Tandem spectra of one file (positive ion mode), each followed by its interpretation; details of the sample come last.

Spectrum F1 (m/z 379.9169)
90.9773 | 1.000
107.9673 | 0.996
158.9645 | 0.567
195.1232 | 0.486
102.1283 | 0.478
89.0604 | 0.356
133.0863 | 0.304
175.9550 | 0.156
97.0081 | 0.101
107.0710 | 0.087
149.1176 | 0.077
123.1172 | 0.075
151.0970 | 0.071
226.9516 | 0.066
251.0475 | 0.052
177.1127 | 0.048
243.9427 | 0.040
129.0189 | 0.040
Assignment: Probably not a sample metabolite as such: salt cluster ion, C4H4NO11Na6+. Estimated probability 0.87. The spectrum may be mixed. Elutes at 1910 s. CE 27.5.

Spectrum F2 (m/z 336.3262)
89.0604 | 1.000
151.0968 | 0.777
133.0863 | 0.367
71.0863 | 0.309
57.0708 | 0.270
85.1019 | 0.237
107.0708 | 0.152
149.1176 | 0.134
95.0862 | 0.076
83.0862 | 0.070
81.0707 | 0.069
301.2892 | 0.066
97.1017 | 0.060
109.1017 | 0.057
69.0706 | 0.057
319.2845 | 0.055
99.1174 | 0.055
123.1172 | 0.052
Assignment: Small ions: 133.0863 C6H13O3+, 123.1172 C9H15+, 109.1017 C8H13+, 107.0708 C4H11O3+, 99.1174 C7H15+, 97.1017 C7H13+, 95.0862 C7H11+, 89.0604 C4H9O2+, 85.1019 C6H13+, 83.0862 C6H11+. Possible markers: 133.0863 (polyethylene glycol unit), 89.0604 (polyethylene glycol unit). No formula scored well. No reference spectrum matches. The spectrum may be mixed. Elutes at 201 s. CE 27.5.

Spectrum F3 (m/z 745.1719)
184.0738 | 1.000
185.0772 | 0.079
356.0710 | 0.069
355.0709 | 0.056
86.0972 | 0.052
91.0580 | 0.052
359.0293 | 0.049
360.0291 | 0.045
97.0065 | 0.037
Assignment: Small ions: 86.0972 C5H12N+. No formula scored well. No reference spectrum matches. The spectrum may be mixed. Elutes at 740 s. CE 27.5.

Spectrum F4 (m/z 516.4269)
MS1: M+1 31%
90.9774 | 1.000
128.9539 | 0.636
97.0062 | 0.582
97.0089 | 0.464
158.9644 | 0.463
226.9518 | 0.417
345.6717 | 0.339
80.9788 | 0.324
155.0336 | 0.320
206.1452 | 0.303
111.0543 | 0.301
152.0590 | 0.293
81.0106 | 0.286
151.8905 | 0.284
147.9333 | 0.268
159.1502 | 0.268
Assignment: Tentative composition C29H58NO6+. This spectrum alone may not be enough to confirm it. Much of the strong signal is not assigned to this ion. Elutes at 427 s. CE 27.5.

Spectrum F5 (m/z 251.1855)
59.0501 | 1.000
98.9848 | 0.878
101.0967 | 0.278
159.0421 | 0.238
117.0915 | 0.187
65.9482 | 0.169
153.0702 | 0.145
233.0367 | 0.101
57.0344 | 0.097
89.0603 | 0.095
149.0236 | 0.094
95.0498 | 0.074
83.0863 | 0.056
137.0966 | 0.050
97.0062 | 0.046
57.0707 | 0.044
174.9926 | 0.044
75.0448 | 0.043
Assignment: Ion C12H27O5+, likely [M+H]+ of C12H26O5; structure open. The spectrum may be mixed. Elutes at 692 s. CE 27.5.

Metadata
Sample origin: Homo sapiens
Mass spectrometer: Thermo Q Exactive Orbitrap
Preparation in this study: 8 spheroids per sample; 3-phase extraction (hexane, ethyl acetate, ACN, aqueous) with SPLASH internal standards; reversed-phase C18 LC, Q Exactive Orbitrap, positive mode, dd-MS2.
Sample metadata: time: day 19; treatment: adipogenic differentiation cocktail; material: Adipocyte spheroids; extract: ACN phase; method: ACN phase; reversed phase C18; positive mode; strain: TERT-hWA
Project: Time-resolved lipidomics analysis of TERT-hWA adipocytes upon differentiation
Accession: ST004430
